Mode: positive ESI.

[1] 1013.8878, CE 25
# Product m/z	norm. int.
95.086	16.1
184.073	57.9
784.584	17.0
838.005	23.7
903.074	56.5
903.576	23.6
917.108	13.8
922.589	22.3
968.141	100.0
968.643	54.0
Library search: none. No confident formula. Fragments with one fitting formula: 95.086 C7H11+.

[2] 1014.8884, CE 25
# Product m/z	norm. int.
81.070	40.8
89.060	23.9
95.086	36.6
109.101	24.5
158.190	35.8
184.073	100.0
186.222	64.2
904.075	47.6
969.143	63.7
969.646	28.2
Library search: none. No confident formula. Fragments with one fitting formula: 95.086 C7H11+, 89.060 C4H9O2+, 81.070 C6H9+.

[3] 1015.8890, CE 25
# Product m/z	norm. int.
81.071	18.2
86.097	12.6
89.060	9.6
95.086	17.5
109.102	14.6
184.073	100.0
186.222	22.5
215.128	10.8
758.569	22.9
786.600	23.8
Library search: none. No confident formula. Fragments with one fitting formula: 109.102 C8H13+, 95.086 C7H11+, 89.060 C4H9O2+, 86.097 C5H12N+, 81.071 C6H9+.

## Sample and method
Source: Mus musculus
Mass spectrometer: Thermo Q Exactive Plus Orbitrap
Sample metadata: material: liver; time: 12 weeks; dose: 100 mg/kg body weight weekly; treatment: 50 nm polystyrene nanoplastic; condition: 50 nm; chromatography: None (Direct infusion)
Project: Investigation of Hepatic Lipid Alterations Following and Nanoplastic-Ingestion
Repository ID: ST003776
